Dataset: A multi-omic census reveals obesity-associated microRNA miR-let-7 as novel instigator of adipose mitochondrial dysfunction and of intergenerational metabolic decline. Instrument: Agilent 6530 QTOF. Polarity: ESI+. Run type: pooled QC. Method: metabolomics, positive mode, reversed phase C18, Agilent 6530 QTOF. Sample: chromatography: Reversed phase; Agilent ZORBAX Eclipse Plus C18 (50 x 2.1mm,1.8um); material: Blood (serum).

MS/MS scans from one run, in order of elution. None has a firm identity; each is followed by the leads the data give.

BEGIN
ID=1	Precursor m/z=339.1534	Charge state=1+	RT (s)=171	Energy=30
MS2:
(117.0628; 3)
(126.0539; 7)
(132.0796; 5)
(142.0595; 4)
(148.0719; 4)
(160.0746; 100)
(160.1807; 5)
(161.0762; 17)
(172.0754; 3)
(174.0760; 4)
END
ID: Likely formula C16H22N2O6 ([M+H]+, ion C16H23N2O6+).
Assigned peaks: m/z 174.0760 C7H12NO4+; m/z 160.0746 C10H10NO+; m/z 132.0796 C9H10N+; m/z 126.0539 C6H8NO2+
Possible structures for C16H22N2O6 [M+H]+ (probability): OCC1OC(NCCc2c[nH]c3ccc(O)cc23)C(O)C(O)C1O (in silico): 8%; O=CC(NCCc1c[nH]c2ccc(O)cc12)C(O)C(O)C(O)CO (in silico): 6%; Desoxyfructo-serotonin, O=C(CNCCc1c[nH]c2ccc(O)cc12)C(O)C(O)C(O)CO: 3%; other: 83%

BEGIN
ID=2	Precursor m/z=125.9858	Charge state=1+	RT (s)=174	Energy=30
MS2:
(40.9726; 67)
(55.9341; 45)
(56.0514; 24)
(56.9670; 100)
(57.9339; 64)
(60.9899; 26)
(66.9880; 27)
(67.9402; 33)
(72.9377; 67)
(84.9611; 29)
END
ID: Formula: undetermined. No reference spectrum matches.

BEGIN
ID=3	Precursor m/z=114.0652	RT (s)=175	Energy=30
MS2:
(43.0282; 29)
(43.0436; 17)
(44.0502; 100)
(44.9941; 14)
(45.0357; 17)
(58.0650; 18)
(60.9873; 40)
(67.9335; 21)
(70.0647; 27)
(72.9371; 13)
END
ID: Likely formula C4H7N3O ([M+H]+, ion C4H8N3O+).

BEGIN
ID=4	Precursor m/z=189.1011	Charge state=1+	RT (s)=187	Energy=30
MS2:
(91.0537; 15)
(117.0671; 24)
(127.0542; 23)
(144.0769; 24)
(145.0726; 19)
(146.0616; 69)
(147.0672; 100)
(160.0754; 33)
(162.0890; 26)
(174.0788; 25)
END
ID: Likely formula C11H12N2O ([M+H]+, ion C11H13N2O+). A better scan would help confirm this.
Assigned peaks: m/z 160.0754 C10H10NO+; m/z 127.0542 C10H7+; m/z 91.0537 C7H7+

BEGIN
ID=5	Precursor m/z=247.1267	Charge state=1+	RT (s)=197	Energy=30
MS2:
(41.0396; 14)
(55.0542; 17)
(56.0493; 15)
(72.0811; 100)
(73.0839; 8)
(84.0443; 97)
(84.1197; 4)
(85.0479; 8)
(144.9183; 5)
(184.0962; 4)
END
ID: [M+H]+ of C10H18N2O5; best candidate, uncertain: gamma-glutamylvaline, CC(C)C(NC(=O)CCC(N)C(=O)O)C(=O)O. Likely class: Carboxylic acids and derivatives.
Assigned peaks: m/z 84.0443 C4H6NO+; m/z 72.0811 C4H10N+; m/z 56.0493 C3H6N+; m/z 55.0542 C4H7+; m/z 41.0396 C3H5+
Possible structures for C10H18N2O5 [M+H]+ (probability): gamma-glutamylvaline, CC(C)C(NC(=O)CCC(N)C(=O)O)C(=O)O: 68%; other: 32%

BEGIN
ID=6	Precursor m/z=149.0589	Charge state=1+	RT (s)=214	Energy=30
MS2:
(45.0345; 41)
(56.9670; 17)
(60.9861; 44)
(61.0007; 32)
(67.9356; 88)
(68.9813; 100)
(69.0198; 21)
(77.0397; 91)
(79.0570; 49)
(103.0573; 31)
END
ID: Tentative composition C9H9O2+. Some main peaks are unassigned, so the spectrum may be mixed.

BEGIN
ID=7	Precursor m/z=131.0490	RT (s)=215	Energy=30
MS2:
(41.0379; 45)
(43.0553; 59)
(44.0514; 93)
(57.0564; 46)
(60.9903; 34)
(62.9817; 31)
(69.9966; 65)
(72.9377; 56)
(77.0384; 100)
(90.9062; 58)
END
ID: Tentative composition C9H7O+. Another ion of the same compound would help confirm this. Some main peaks are unassigned, so the spectrum may be mixed.

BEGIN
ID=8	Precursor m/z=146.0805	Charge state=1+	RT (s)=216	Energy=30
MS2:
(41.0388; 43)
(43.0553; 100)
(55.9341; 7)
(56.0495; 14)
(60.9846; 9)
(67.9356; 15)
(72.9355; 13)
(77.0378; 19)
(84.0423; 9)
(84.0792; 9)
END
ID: Tentative composition C6H12NO3+. The call may need more than this one scan.
Assigned peaks: m/z 56.0495 C3H6N+; m/z 43.0553 C3H7+; m/z 41.0388 C3H5+

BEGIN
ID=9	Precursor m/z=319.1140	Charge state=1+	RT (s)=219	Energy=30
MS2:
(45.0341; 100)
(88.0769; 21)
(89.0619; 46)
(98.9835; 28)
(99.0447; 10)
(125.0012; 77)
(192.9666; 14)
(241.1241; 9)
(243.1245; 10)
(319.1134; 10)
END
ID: Small ions: 99.0447 C5H7O2+, 88.0769 C4H10NO+, 45.0341 C2H5O+. Formula: undetermined. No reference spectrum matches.

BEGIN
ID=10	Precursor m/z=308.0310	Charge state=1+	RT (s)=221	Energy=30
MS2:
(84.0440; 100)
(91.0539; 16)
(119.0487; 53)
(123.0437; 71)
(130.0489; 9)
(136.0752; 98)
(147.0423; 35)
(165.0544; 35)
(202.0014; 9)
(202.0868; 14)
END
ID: Small ions: 91.0539 C7H7+, 84.0440 C4H6NO+. Commonly read as 91.0539 (benzyl or tropylium), 84.0440 (glutamate or glutamine fragment), though other structures fit. Ranked ion formulas (unconfirmed): C12H10N3O5S+ (81% of fragment height). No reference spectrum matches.

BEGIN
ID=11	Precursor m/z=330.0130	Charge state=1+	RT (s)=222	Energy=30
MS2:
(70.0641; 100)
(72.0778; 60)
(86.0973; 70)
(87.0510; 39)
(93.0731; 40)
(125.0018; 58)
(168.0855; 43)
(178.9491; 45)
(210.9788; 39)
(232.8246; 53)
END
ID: Small ions: 86.0973 C5H12N+, 70.0641 C4H8N+. Commonly read as 86.0973 (leucine or isoleucine immonium), 70.0641 (proline immonium), though other structures fit. Formula: undetermined. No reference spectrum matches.

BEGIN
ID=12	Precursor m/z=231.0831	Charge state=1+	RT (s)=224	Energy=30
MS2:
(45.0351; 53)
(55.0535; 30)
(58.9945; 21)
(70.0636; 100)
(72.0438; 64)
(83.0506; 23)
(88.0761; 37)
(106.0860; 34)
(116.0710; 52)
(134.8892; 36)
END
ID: Small ions: 72.0438 C3H6NO+, 55.0535 C4H7+. Formula: undetermined. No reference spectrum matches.

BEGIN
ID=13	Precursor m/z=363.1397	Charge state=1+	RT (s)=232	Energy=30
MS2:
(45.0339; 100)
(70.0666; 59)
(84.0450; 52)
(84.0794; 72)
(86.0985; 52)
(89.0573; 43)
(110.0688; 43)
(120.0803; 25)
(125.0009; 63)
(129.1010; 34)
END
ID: Small ions: 84.0450 C4H6NO+, 45.0339 C2H5O+. Commonly read as 84.0450 (glutamate or glutamine fragment), though other structures fit. Formula: undetermined. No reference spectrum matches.

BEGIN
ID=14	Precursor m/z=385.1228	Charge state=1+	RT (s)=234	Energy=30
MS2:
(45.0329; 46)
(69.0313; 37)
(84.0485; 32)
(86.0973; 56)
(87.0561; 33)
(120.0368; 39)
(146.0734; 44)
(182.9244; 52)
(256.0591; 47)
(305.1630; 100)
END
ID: Small ions: 87.0561 C3H7N2O+, 86.0973 C5H12N+, 45.0329 C2H5O+. Commonly read as 86.0973 (leucine or isoleucine immonium), though other structures fit. Formula: undetermined. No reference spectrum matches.

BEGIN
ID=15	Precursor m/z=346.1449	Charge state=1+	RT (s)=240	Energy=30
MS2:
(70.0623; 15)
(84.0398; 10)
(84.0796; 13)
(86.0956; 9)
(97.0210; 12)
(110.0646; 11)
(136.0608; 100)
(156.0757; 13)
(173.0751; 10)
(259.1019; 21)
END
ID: Small ions: 86.0956 C5H12N+, 84.0796 C5H10N+. Formula: undetermined. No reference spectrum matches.

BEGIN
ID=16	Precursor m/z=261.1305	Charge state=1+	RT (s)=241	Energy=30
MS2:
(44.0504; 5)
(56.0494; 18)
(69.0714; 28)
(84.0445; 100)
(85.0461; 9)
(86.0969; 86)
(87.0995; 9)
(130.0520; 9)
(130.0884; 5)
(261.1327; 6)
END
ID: Small ions: 84.0445 C4H6NO+, 56.0494 C3H6N+, 44.0504 C2H6N+. Commonly read as 84.0445 (glutamate or glutamine fragment), though other structures fit. Formula: undetermined. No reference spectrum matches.

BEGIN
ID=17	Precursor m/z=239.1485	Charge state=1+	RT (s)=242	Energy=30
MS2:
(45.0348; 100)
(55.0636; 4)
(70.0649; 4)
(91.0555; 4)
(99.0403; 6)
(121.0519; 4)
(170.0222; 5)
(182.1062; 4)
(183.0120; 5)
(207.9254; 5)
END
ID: Ion formula C10H23O6+; adduct and structure open. A better scan would help confirm this.

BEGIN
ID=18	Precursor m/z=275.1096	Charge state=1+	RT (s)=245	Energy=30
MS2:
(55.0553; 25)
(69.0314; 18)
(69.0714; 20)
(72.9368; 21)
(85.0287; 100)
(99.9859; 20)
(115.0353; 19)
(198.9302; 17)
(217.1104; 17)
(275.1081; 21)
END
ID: Small ions: 85.0287 C4H5O2+, 55.0553 C4H7+. Formula: undetermined. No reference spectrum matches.

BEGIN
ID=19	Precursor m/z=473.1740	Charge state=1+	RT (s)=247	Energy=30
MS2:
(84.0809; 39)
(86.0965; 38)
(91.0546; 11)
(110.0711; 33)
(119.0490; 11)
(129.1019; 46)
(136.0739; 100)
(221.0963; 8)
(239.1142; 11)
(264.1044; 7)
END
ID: Small ions: 91.0546 C7H7+, 86.0965 C5H12N+, 84.0809 C5H10N+. Commonly read as 86.0965 (leucine or isoleucine immonium), 84.0809 (lysine or pipecolate immonium), though other structures fit. Formula: undetermined. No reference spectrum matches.

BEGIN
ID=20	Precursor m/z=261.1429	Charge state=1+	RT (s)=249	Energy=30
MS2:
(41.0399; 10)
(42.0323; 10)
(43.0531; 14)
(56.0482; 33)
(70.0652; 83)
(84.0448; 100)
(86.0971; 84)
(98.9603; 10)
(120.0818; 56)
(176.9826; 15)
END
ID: Tentative composition C11H21N2O5+. Likely class: Carboxylic acids and derivatives.
Assigned peaks: m/z 120.0818 C8H10N+; m/z 86.0971 C5H12N+; m/z 84.0448 C4H6NO+; m/z 70.0652 C4H8N+; m/z 56.0482 C3H6N+; m/z 43.0531 C3H7+

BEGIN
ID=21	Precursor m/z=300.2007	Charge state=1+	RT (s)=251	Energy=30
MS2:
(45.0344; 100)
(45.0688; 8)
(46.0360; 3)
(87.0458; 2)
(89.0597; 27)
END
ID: Likely Hexaethylene glycol, OCCOCCOCCOCCOCCOCCO (C12H26O7, [M+NH4]+).
Assigned peaks: m/z 89.0597 C4H9O2+ from *CCOCCO; m/z 45.0688 C3H9+; m/z 45.0344 C2H5O+
Possible structures for C12H26O7 [M+NH4]+ (probability): Hexaethylene glycol, OCCOCCOCCOCCOCCOCCO: 87%; other: 13%

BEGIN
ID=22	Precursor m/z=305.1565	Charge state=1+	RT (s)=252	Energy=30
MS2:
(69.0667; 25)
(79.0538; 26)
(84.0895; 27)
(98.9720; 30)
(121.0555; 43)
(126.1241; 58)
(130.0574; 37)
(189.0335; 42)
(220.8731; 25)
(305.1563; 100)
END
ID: Tentative composition C12H26NaO7+. Another ion of the same compound would help confirm this. Some main peaks are unassigned, so the spectrum may be mixed.

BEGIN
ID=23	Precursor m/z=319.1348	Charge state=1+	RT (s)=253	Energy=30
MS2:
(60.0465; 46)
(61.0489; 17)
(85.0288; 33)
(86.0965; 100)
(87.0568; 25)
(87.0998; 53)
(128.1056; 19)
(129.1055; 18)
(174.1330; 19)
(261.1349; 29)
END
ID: Small ions: 86.0965 C5H12N+, 85.0288 C4H5O2+. Commonly read as 86.0965 (leucine or isoleucine immonium), though other structures fit. Formula: undetermined. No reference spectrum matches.

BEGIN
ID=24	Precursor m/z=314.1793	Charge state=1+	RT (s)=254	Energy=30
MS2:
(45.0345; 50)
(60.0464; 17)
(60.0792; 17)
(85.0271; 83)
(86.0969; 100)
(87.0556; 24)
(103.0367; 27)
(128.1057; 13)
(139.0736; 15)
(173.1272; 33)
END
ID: Small ions: 87.0556 C3H7N2O+, 86.0969 C5H12N+, 45.0345 C2H5O+. Commonly read as 86.0969 (leucine or isoleucine immonium), though other structures fit. Formula: undetermined. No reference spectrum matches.

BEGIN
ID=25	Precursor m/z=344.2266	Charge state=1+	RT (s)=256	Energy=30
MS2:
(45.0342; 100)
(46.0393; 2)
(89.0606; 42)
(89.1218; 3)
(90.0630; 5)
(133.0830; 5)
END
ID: Likely heptaethylene glycol, OCCOCCOCCOCCOCCOCCOCCO (C14H30O8, [M+NH4]+). Likely class: Organooxygen compounds.
Assigned peaks: m/z 89.0606 C4H9O2+ from *CCOCCO; m/z 45.0342 C2H5O+
Possible structures for C14H30O8 [M+NH4]+ (probability): heptaethylene glycol, OCCOCCOCCOCCOCCOCCOCCO: 86%; other: 14%

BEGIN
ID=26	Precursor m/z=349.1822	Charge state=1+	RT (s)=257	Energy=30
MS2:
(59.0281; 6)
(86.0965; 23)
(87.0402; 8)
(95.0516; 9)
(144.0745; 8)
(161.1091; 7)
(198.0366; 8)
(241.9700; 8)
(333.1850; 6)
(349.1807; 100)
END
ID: Small ions: 86.0965 C5H12N+. Commonly read as 86.0965 (leucine or isoleucine immonium), though other structures fit. Formula: undetermined. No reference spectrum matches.

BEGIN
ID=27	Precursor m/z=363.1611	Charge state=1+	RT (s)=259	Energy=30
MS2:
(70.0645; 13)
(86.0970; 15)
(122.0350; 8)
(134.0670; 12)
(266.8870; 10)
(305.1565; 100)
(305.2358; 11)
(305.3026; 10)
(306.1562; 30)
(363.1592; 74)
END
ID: Small ions: 86.0970 C5H12N+, 70.0645 C4H8N+. Formula: undetermined. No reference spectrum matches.

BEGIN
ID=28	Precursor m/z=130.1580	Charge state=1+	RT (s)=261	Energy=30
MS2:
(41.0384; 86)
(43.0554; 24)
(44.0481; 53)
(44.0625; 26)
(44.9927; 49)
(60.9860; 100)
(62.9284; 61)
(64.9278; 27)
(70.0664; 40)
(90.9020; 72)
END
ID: Tentative composition C8H20N+. Some main peaks are unassigned, so the spectrum may be mixed.

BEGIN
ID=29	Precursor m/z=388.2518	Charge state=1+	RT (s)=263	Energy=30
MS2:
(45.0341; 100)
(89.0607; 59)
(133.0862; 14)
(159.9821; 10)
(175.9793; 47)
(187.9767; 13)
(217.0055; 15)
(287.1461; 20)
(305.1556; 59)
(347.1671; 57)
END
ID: Ion formula C16H38NO9+; adduct and structure open. A better scan would help confirm this. Some main peaks are unassigned, so the spectrum may be mixed.

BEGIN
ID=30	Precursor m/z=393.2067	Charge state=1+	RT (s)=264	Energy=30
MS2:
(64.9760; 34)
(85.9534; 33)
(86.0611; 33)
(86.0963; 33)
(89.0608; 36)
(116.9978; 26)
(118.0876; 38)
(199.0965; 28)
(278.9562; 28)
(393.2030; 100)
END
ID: Small ions: 89.0608 C4H9O2+, 86.0963 C5H12N+, 86.0611 C4H8NO+. Commonly read as 89.0608 (polyethylene glycol unit), 86.0963 (leucine or isoleucine immonium), though other structures fit. Formula: undetermined. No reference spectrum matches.

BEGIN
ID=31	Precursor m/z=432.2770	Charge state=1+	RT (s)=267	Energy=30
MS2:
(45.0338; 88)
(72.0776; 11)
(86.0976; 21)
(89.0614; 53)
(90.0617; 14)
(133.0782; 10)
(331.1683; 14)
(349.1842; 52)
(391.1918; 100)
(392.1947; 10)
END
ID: Small ions: 86.0976 C5H12N+, 45.0338 C2H5O+. Commonly read as 86.0976 (leucine or isoleucine immonium), though other structures fit. Formula: undetermined. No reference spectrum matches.

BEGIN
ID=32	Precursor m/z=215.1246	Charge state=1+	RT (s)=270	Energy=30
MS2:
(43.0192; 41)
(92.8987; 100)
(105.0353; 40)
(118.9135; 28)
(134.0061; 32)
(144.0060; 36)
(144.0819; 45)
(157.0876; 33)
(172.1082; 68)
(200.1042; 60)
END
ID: Tentative composition C9H20NaO4+. Another ion of the same compound would help confirm this. Some main peaks are unassigned, so the spectrum may be mixed.

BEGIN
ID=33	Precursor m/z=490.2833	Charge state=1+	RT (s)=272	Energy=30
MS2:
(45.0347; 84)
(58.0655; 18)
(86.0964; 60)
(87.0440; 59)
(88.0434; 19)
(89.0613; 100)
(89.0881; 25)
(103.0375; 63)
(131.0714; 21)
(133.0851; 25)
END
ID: Small ions: 87.0440 C4H7O2+, 86.0964 C5H12N+, 58.0655 C3H8N+, 45.0347 C2H5O+. Commonly read as 86.0964 (leucine or isoleucine immonium), though other structures fit. Formula: undetermined. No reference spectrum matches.

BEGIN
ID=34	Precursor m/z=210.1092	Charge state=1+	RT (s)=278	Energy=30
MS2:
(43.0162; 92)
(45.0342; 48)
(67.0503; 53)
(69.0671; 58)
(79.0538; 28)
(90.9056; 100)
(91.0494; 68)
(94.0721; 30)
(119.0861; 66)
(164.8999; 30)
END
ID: Small ions: 45.0342 C2H5O+. Formula: undetermined. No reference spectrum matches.
